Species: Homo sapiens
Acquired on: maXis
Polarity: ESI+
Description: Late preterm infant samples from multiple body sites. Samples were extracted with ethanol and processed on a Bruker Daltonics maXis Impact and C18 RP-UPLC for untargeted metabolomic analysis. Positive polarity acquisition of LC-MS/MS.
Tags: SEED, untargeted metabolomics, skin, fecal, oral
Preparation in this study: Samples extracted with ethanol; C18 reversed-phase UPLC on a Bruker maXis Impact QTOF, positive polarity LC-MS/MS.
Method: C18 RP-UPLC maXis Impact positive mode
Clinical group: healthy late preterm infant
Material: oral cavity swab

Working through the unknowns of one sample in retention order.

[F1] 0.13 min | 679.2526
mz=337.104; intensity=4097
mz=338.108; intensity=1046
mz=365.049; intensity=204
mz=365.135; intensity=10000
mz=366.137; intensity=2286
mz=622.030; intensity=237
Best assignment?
Candidate ion formulas, none certain: C33H43O15+, score 0.08. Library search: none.

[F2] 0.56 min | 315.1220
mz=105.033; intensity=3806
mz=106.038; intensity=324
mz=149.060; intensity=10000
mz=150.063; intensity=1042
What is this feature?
[M+H]+ of C18H18O5, probably Diethylene glycol dibenzoate, O=C(OCCOCCOC(=O)c1ccccc1)c1ccccc1. A better scan would help confirm this.
Structure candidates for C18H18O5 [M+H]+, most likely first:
- Diethylene glycol dibenzoate, O=C(OCCOCCOC(=O)c1ccccc1)c1ccccc1 (0.83)
- not listed (0.17)
Assigned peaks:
- 105.033 = C7H5O+ benzoyl
- 149.060 = C9H9O2+ (*CCOC(=O)c1ccccc1)

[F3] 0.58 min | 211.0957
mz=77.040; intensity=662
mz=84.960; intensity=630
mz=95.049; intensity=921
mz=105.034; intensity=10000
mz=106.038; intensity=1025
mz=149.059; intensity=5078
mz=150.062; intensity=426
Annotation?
[M+H]+ of C11H14O4, probably 2-(2-Hydroxyethoxy)ethyl benzoate, O=C(OCCOCCO)c1ccccc1. Class: Benzene and substituted derivatives.
Structure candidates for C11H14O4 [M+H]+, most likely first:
- 2-(2-Hydroxyethoxy)ethyl benzoate, O=C(OCCOCCO)c1ccccc1 (0.75)
- not listed (0.25)
Assigned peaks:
- 77.040 = C6H5+ phenyl
- 95.049 = C6H7O+
- 105.034 = C7H5O+ benzoyl
- 149.059 = C9H9O2+ (*CCOC(=O)c1ccccc1)

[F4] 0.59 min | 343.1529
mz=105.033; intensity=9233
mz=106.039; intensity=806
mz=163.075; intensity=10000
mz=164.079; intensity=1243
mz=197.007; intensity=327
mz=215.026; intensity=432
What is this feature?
[M+H]+ of C20H22O5; best candidate, uncertain: Di(propylene glycol) dibenzoate, CC(COCC(C)OC(=O)c1ccccc1)OC(=O)c1ccccc1. Class: Benzene and substituted derivatives.
Structure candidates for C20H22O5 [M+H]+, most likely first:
- Di(propylene glycol) dibenzoate, CC(COCC(C)OC(=O)c1ccccc1)OC(=O)c1ccccc1 (0.61)
- 2-(2-benzoyloxypropoxy)propyl benzoate, CC(COC(=O)c1ccccc1)OCC(C)OC(=O)c1ccccc1 (0.11)
- 3-(3-benzoyloxypropoxy)propyl benzoate, O=C(OCCCOCCCOC(=O)c1ccccc1)c1ccccc1 (0.10)
- 2-(1-benzoyloxypropan-2-yloxy)propyl benzoate, CC(COC(=O)c1ccccc1)OC(C)COC(=O)c1ccccc1 (0.09)
- not listed (0.09)
Assigned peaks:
- 105.033 = C7H5O+
- 163.075 = C10H11O2+

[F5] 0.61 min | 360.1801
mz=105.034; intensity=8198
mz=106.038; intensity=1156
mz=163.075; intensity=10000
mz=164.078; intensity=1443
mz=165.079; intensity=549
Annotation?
[M+NH4]+ of C20H22O5; best candidate, uncertain: Di(propylene glycol) dibenzoate, CC(COCC(C)OC(=O)c1ccccc1)OC(=O)c1ccccc1. Class: Benzene and substituted derivatives.
Structure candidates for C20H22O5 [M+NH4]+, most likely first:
- Di(propylene glycol) dibenzoate, CC(COCC(C)OC(=O)c1ccccc1)OC(=O)c1ccccc1 (0.63)
- 2-(2-benzoyloxypropoxy)propyl benzoate, CC(COC(=O)c1ccccc1)OCC(C)OC(=O)c1ccccc1 (0.14)
- 2-(1-benzoyloxypropan-2-yloxy)propyl benzoate, CC(COC(=O)c1ccccc1)OC(C)COC(=O)c1ccccc1 (0.06)
- 3-(3-benzoyloxypropoxy)propyl benzoate, O=C(OCCCOCCCOC(=O)c1ccccc1)c1ccccc1 (0.04)
- not listed (0.13)
Assigned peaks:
- 105.034 = C7H5O+
- 163.075 = C10H11O2+

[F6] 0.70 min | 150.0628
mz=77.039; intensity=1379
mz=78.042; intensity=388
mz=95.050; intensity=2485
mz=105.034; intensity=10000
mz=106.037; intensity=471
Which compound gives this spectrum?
The ion is C9H9O2+. What was isolated is the M+1 isotope of that ion.

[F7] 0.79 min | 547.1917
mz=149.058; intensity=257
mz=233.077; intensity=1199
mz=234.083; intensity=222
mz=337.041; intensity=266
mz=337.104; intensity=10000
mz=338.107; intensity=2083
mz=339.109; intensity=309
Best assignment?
Candidate ion formulas, none certain: C26H31N2O11+, score 0.09. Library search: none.

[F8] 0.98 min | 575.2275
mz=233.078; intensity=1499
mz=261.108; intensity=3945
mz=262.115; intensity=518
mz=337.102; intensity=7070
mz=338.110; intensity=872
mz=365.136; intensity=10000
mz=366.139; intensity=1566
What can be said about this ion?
Likely formula C31H36O9 ([M+Na]+, ion C31H36NaO9+).
Assigned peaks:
- 233.078 = C11H14NaO4+
- 261.108 = C13H18NaO4+
- 337.102 = C18H18NaO5+

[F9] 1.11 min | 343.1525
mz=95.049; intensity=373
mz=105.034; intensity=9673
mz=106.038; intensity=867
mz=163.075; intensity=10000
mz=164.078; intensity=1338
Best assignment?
[M+H]+ of C20H22O5; best candidate, uncertain: Di(propylene glycol) dibenzoate, CC(COCC(C)OC(=O)c1ccccc1)OC(=O)c1ccccc1. Class: Benzene and substituted derivatives.
Structure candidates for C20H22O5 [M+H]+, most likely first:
- Di(propylene glycol) dibenzoate, CC(COCC(C)OC(=O)c1ccccc1)OC(=O)c1ccccc1 (0.61)
- 2-(2-benzoyloxypropoxy)propyl benzoate, CC(COC(=O)c1ccccc1)OCC(C)OC(=O)c1ccccc1 (0.11)
- 3-(3-benzoyloxypropoxy)propyl benzoate, O=C(OCCCOCCCOC(=O)c1ccccc1)c1ccccc1 (0.10)
- 2-(1-benzoyloxypropan-2-yloxy)propyl benzoate, CC(COC(=O)c1ccccc1)OC(C)COC(=O)c1ccccc1 (0.09)
- not listed (0.09)
Assigned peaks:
- 105.034 = C7H5O+
- 163.075 = C10H11O2+

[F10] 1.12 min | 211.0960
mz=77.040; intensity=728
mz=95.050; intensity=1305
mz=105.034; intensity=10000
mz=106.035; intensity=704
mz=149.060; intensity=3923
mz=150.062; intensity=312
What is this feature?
[M+H]+ of C11H14O4, probably 2-(2-Hydroxyethoxy)ethyl benzoate, O=C(OCCOCCO)c1ccccc1. Class: Benzene and substituted derivatives.
Structure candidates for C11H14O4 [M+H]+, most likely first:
- 2-(2-Hydroxyethoxy)ethyl benzoate, O=C(OCCOCCO)c1ccccc1 (0.75)
- not listed (0.25)
Assigned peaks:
- 77.040 = C6H5+ phenyl
- 95.050 = C6H7O+
- 105.034 = C7H5O+ benzoyl
- 149.060 = C9H9O2+ (*CCOC(=O)c1ccccc1)

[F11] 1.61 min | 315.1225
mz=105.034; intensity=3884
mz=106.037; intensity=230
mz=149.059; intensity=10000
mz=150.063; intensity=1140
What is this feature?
[M+H]+ of C18H18O5; best candidate, uncertain: Diethylene glycol dibenzoate, O=C(OCCOCCOC(=O)c1ccccc1)c1ccccc1.
Structure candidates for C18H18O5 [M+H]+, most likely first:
- Diethylene glycol dibenzoate, O=C(OCCOCCOC(=O)c1ccccc1)c1ccccc1 (0.56)
- not listed (0.44)
Assigned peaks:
- 105.034 = C7H5O+
- 149.059 = C9H9O2+

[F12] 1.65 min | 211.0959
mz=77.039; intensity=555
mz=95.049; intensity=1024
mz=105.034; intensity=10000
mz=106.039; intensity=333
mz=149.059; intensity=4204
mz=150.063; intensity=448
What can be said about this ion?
[M+H]+ of C11H14O4, probably 2-(2-Hydroxyethoxy)ethyl benzoate, O=C(OCCOCCO)c1ccccc1. Class: Benzene and substituted derivatives.
Structure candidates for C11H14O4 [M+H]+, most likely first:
- 2-(2-Hydroxyethoxy)ethyl benzoate, O=C(OCCOCCO)c1ccccc1 (0.75)
- not listed (0.25)
Assigned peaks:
- 77.039 = C6H5+ phenyl
- 95.049 = C6H7O+
- 105.034 = C7H5O+ benzoyl
- 149.059 = C9H9O2+ (*CCOC(=O)c1ccccc1)

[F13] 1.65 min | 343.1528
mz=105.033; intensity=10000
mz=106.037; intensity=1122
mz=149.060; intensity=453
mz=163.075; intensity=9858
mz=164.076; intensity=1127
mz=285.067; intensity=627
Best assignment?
[M+H]+ of C20H22O5; best candidate, uncertain: Di(propylene glycol) dibenzoate, CC(COCC(C)OC(=O)c1ccccc1)OC(=O)c1ccccc1. Class: Benzene and substituted derivatives.
Structure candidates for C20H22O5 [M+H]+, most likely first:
- Di(propylene glycol) dibenzoate, CC(COCC(C)OC(=O)c1ccccc1)OC(=O)c1ccccc1 (0.61)
- 2-(2-benzoyloxypropoxy)propyl benzoate, CC(COC(=O)c1ccccc1)OCC(C)OC(=O)c1ccccc1 (0.11)
- 3-(3-benzoyloxypropoxy)propyl benzoate, O=C(OCCCOCCCOC(=O)c1ccccc1)c1ccccc1 (0.10)
- 2-(1-benzoyloxypropan-2-yloxy)propyl benzoate, CC(COC(=O)c1ccccc1)OC(C)COC(=O)c1ccccc1 (0.09)
- not listed (0.09)
Assigned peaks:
- 105.033 = C7H5O+
- 149.060 = C9H9O2+
- 163.075 = C10H11O2+

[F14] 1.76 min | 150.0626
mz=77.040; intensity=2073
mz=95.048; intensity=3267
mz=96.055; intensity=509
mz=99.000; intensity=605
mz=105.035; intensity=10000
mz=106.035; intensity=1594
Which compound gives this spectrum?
The ion is C9H9O2+. What was isolated is the M+1 isotope of that ion.

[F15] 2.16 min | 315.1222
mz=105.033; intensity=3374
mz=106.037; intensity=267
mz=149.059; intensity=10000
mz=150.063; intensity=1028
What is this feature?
[M+H]+ of C18H18O5, probably Diethylene glycol dibenzoate, O=C(OCCOCCOC(=O)c1ccccc1)c1ccccc1. A better scan would help confirm this.
Structure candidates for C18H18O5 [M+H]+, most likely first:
- Diethylene glycol dibenzoate, O=C(OCCOCCOC(=O)c1ccccc1)c1ccccc1 (0.82)
- not listed (0.18)
Assigned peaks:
- 105.033 = C7H5O+ benzoyl
- 149.059 = C9H9O2+ (*CCOC(=O)c1ccccc1)

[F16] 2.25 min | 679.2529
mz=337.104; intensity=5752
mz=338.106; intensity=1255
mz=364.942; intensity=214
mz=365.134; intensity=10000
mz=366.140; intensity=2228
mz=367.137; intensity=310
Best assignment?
Candidate ion formulas, none certain: C40H39O10+, score 0.28; C31H44NaO15+, score 0.17. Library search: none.

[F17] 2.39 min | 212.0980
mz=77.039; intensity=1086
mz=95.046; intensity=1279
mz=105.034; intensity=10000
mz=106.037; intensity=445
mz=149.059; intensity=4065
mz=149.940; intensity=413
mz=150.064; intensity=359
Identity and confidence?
[M+H]+ of C11H14O4; best candidate, uncertain: 2-(2-Hydroxyethoxy)ethyl benzoate, O=C(OCCOCCO)c1ccccc1. What was isolated is the M+1 isotope of that ion.

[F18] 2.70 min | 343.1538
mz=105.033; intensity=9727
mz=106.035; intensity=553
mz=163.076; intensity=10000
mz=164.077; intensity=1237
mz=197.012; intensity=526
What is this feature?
[M+H]+ of C20H22O5; best candidate, uncertain: Di(propylene glycol) dibenzoate, CC(COCC(C)OC(=O)c1ccccc1)OC(=O)c1ccccc1. Class: Benzene and substituted derivatives.
Structure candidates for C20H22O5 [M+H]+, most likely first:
- Di(propylene glycol) dibenzoate, CC(COCC(C)OC(=O)c1ccccc1)OC(=O)c1ccccc1 (0.61)
- 2-(2-benzoyloxypropoxy)propyl benzoate, CC(COC(=O)c1ccccc1)OCC(C)OC(=O)c1ccccc1 (0.11)
- 3-(3-benzoyloxypropoxy)propyl benzoate, O=C(OCCCOCCCOC(=O)c1ccccc1)c1ccccc1 (0.10)
- 2-(1-benzoyloxypropan-2-yloxy)propyl benzoate, CC(COC(=O)c1ccccc1)OC(C)COC(=O)c1ccccc1 (0.09)
- not listed (0.09)
Assigned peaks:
- 105.033 = C7H5O+
- 163.076 = C10H11O2+

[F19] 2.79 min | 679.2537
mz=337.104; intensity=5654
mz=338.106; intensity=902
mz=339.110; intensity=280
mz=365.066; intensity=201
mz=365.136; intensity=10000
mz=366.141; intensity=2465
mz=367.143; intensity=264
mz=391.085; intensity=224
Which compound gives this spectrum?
Candidate ion formulas, none certain: C40H39O10+, score 0.14. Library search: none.

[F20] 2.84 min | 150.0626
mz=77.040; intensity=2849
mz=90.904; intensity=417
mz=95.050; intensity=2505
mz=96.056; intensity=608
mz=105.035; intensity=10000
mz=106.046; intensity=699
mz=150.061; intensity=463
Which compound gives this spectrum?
The ion is C9H9O2+. What was isolated is the M+1 isotope of that ion.

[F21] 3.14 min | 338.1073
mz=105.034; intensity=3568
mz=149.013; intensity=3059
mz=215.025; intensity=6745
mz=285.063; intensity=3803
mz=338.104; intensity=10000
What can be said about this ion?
Ion formula probably C18H18NaO5+. What was isolated is the M+1 isotope of that ion.

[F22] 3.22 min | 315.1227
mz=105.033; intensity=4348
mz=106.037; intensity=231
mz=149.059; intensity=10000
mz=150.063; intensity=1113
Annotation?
[M+H]+ of C18H18O5; best candidate, uncertain: Diethylene glycol dibenzoate, O=C(OCCOCCOC(=O)c1ccccc1)c1ccccc1.
Structure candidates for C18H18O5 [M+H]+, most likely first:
- Diethylene glycol dibenzoate, O=C(OCCOCCOC(=O)c1ccccc1)c1ccccc1 (0.56)
- not listed (0.44)
Assigned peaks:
- 105.033 = C7H5O+
- 149.059 = C9H9O2+

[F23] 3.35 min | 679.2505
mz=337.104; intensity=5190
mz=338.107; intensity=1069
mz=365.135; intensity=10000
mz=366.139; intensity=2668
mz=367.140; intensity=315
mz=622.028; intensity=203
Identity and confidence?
Ion formula probably C38H40NaO10+. This ion alone may not settle the call.

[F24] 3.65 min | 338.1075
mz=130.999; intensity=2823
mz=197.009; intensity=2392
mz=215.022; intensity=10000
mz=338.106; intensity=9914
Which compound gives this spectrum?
Ion formula probably C18H18NaO5+. What was isolated is the M+1 isotope of that ion.

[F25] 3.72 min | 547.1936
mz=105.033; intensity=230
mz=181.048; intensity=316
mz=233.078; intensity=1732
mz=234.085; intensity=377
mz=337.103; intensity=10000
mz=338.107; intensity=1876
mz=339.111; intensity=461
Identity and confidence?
Candidate ion formulas, none certain: C26H31N2O11+, score 0.11. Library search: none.

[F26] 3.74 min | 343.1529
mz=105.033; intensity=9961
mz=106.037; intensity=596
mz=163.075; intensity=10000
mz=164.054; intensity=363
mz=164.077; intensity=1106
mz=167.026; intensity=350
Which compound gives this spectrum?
[M+H]+ of C20H22O5; best candidate, uncertain: Di(propylene glycol) dibenzoate, CC(COCC(C)OC(=O)c1ccccc1)OC(=O)c1ccccc1. Class: Benzene and substituted derivatives.
Structure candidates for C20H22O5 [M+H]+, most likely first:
- Di(propylene glycol) dibenzoate, CC(COCC(C)OC(=O)c1ccccc1)OC(=O)c1ccccc1 (0.61)
- 2-(2-benzoyloxypropoxy)propyl benzoate, CC(COC(=O)c1ccccc1)OCC(C)OC(=O)c1ccccc1 (0.11)
- 3-(3-benzoyloxypropoxy)propyl benzoate, O=C(OCCCOCCCOC(=O)c1ccccc1)c1ccccc1 (0.10)
- 2-(1-benzoyloxypropan-2-yloxy)propyl benzoate, CC(COC(=O)c1ccccc1)OC(C)COC(=O)c1ccccc1 (0.09)
- not listed (0.09)
Assigned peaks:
- 105.033 = C7H5O+
- 163.075 = C10H11O2+

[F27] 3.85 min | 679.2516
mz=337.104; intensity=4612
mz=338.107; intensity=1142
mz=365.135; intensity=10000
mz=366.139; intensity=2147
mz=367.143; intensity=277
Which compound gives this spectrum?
Candidate ion formulas, none certain: C40H39O10+, score 0.15. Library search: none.

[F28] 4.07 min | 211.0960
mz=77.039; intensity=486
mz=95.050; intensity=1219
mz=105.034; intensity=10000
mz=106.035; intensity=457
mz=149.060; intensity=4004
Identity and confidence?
Tentatively 2-(2-Hydroxyethoxy)ethyl benzoate, O=C(OCCOCCO)c1ccccc1 or a related isomer (C11H14O4, [M+H]+). Class: Benzene and substituted derivatives.
Structure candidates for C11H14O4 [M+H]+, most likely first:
- 2-(2-Hydroxyethoxy)ethyl benzoate, O=C(OCCOCCO)c1ccccc1 (0.44)
- not listed (0.56)
Assigned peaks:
- 77.039 = C6H5+
- 95.050 = C6H7O+
- 105.034 = C7H5O+
- 149.060 = C9H9O2+ (loss of C2H6O2)

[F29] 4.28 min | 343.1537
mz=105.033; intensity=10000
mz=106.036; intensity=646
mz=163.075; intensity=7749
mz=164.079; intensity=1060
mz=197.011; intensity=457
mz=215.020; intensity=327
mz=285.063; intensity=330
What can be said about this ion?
[M+H]+ of C20H22O5; best candidate, uncertain: Di(propylene glycol) dibenzoate, CC(COCC(C)OC(=O)c1ccccc1)OC(=O)c1ccccc1. Class: Benzene and substituted derivatives.
Structure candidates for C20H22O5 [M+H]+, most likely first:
- Di(propylene glycol) dibenzoate, CC(COCC(C)OC(=O)c1ccccc1)OC(=O)c1ccccc1 (0.60)
- 2-(2-benzoyloxypropoxy)propyl benzoate, CC(COC(=O)c1ccccc1)OCC(C)OC(=O)c1ccccc1 (0.11)
- 3-(3-benzoyloxypropoxy)propyl benzoate, O=C(OCCCOCCCOC(=O)c1ccccc1)c1ccccc1 (0.10)
- 2-(1-benzoyloxypropan-2-yloxy)propyl benzoate, CC(COC(=O)c1ccccc1)OC(C)COC(=O)c1ccccc1 (0.09)
- not listed (0.10)
Assigned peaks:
- 105.033 = C7H5O+
- 163.075 = C10H11O2+

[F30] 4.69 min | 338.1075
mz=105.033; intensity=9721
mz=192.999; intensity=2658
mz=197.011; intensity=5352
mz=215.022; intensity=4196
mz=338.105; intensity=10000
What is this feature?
Ion formula probably C18H18NaO5+. What was isolated is the M+1 isotope of that ion.

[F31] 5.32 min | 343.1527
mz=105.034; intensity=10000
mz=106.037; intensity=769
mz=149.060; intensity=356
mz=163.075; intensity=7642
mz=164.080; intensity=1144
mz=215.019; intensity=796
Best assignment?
[M+H]+ of C20H22O5; best candidate, uncertain: Di(propylene glycol) dibenzoate, CC(COCC(C)OC(=O)c1ccccc1)OC(=O)c1ccccc1. Class: Benzene and substituted derivatives.
Structure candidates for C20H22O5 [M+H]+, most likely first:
- Di(propylene glycol) dibenzoate, CC(COCC(C)OC(=O)c1ccccc1)OC(=O)c1ccccc1 (0.60)
- 2-(2-benzoyloxypropoxy)propyl benzoate, CC(COC(=O)c1ccccc1)OCC(C)OC(=O)c1ccccc1 (0.11)
- 3-(3-benzoyloxypropoxy)propyl benzoate, O=C(OCCCOCCCOC(=O)c1ccccc1)c1ccccc1 (0.10)
- 2-(1-benzoyloxypropan-2-yloxy)propyl benzoate, CC(COC(=O)c1ccccc1)OC(C)COC(=O)c1ccccc1 (0.09)
- not listed (0.10)
Assigned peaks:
- 105.034 = C7H5O+
- 163.075 = C10H11O2+

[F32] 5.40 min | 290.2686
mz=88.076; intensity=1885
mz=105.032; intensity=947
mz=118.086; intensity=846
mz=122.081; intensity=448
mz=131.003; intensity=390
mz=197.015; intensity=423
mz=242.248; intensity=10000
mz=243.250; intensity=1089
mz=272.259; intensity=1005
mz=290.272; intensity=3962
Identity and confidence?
Likely formula C16H35NO3 ([M+H]+, ion C16H36NO3+). Class: Organonitrogen compounds.
Structure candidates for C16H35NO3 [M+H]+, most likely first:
- N,N-bis(2-hydroxyethyl)dodecan-1-amine oxide, CCCCCCCCCCCC[N+]([O-])(CCO)CCO (0.46)
- not listed (0.54)
Assigned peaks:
- 88.076 = C4H10NO+
- 118.086 = C5H12NO2+
- 122.081 = C4H12NO3+
- 242.248 = C15H32NO+ (loss of CH4O2)
- 272.259 = C16H34NO2+ (loss of H2O)
- 290.272 = C16H36NO3+ precursor

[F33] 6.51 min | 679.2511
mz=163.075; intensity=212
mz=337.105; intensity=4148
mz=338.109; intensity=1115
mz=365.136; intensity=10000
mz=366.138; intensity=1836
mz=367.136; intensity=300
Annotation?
Likely formula C19H20O5 ([2M+Na]+, ion C38H40NaO10+). This ion alone may not settle the call.

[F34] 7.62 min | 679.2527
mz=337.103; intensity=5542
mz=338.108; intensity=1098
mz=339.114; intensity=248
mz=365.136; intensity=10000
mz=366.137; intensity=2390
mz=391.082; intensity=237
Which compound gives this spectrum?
Candidate ion formulas, none certain: C40H39O10+, score 0.14. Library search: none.
